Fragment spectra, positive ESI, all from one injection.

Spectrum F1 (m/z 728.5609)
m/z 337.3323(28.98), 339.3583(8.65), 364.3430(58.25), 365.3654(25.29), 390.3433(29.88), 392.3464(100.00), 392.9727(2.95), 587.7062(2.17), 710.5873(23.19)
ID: Tentative composition C41H79NO7P+. Likely class: Glycerophospholipids. This scan alone may not settle the call. Elutes at 22.2 min.

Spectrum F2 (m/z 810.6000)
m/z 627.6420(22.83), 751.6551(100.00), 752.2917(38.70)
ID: Tentative composition C44H86NNaO8P+. This scan alone may not settle the call. Some main peaks are unassigned, so the spectrum may be mixed. Elutes at 22.2 min.

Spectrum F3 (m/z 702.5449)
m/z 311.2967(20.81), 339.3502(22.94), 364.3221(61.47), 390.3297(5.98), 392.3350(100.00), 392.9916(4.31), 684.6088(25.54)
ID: Composition C39H77NO7P+; not identified further. This scan alone may not settle the call. Elutes at 22.2 min.

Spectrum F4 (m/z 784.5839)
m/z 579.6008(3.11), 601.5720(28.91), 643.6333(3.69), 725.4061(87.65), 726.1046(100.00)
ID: Tentative composition C42H84NNaO8P+. This scan alone may not settle the call. Some main peaks are unassigned, so the spectrum may be mixed. Elutes at 22.1 min.

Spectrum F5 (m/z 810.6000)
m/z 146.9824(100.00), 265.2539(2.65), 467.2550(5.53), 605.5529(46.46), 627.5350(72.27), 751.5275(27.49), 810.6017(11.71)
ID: Composition C44H86NNaO8P+; not identified further. This scan alone may not settle the call. Elutes at 22.2 min.

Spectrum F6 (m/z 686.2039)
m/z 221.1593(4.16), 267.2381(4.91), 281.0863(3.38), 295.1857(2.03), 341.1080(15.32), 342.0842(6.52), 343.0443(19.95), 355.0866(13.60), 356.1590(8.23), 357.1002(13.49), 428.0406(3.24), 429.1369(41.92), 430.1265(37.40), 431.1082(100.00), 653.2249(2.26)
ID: Likely siloxane background ion. This scan alone may not settle the call. Elutes at 21.9 min.

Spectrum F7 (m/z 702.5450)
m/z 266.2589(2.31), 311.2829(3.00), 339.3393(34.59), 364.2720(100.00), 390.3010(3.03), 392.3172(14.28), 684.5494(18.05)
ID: Tentative composition C39H77NO7P+. Elutes at 22.0 min.

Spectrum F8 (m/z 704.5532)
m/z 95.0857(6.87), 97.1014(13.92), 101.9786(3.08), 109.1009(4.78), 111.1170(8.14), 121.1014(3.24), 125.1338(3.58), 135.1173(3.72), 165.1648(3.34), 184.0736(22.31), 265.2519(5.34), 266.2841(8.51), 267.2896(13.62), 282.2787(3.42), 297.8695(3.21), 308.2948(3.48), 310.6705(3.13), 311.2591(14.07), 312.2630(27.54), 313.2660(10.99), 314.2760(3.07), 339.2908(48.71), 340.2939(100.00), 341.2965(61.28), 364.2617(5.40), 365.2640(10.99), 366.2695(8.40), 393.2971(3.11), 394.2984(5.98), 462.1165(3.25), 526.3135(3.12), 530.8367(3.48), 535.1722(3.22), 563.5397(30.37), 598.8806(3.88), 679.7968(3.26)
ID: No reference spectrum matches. No formula scored well. Small ions: 111.1170 C8H15+, 97.1014 C7H13+, 95.0857 C7H11+. Elutes at 22.0 min.

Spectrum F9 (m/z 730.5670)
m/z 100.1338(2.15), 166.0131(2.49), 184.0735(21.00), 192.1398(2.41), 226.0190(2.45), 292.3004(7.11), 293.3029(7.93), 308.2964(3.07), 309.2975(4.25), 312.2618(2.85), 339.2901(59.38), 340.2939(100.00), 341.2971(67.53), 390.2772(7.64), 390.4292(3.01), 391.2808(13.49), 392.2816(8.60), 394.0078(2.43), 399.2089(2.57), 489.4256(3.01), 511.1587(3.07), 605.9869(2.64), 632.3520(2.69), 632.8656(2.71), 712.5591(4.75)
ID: Tentative composition C41H79NO7P+. What was isolated is the M+2 isotope of that ion. Elutes at 22.0 min.

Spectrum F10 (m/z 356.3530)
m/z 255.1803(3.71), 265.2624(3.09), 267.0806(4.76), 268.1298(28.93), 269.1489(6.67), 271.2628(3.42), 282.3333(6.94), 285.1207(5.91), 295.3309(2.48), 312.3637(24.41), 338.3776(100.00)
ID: Composition C22H46NO2+; not identified further. Some main peaks are unassigned, so the spectrum may be mixed. Elutes at 22.4 min.

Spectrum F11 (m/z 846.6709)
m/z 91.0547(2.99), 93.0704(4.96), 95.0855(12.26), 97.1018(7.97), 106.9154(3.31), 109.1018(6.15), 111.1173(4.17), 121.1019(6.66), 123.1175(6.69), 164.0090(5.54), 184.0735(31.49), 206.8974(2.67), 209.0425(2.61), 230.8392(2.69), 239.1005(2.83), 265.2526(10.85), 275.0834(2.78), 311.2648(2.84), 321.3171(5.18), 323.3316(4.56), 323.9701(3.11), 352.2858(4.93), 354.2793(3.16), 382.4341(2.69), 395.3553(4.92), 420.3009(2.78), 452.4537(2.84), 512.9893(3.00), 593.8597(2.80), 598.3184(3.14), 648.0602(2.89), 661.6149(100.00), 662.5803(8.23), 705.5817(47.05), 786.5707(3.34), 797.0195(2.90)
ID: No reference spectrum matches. No formula scored well. Small ions: 123.1175 C9H15+, 97.1018 C7H13+, 95.0855 C7H11+. Elutes at 22.3 min.

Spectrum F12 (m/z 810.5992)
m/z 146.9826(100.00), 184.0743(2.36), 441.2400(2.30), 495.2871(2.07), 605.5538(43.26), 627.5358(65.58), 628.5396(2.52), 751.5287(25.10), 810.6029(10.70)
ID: Tentative composition C44H86NNaO8P+. This scan alone may not settle the call. Elutes at 22.1 min.

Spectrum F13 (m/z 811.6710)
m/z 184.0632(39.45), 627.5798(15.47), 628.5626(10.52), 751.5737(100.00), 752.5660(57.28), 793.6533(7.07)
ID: Tentative composition C47H92N2O6P+. This scan alone may not settle the call. Some main peaks are unassigned, so the spectrum may be mixed. Elutes at 22.4 min.

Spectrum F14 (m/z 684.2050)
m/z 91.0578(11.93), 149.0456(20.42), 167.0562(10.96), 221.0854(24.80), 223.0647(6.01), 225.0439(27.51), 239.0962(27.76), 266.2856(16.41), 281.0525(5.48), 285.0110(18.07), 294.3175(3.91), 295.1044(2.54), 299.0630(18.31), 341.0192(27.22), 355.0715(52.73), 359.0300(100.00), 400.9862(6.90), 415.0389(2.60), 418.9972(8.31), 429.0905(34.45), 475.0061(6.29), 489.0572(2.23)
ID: Likely siloxane background ion. Elutes at 22.0 min.

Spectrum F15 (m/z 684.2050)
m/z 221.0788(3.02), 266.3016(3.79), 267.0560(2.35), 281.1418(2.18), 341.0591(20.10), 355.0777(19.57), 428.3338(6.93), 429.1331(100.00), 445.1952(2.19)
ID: Likely siloxane background ion. This scan alone may not settle the call. Elutes at 22.0 min.

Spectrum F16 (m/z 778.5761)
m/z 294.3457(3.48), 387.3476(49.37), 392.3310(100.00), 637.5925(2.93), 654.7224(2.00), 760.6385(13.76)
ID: A weak lead: PE 40:4, C45H82NO8P, [M+H-H2O]+. This scan alone may not settle the call. Elutes at 22.2 min.

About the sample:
Source: Homo sapiens
Instrument: LTQ Orbitrap Velos
Preparation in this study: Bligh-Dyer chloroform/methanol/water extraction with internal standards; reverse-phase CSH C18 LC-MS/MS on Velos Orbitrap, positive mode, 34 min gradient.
Treatment: viral protein NSP10 plasmid
Time: 48 h
Material: cells
Strain: HEK293T
Project: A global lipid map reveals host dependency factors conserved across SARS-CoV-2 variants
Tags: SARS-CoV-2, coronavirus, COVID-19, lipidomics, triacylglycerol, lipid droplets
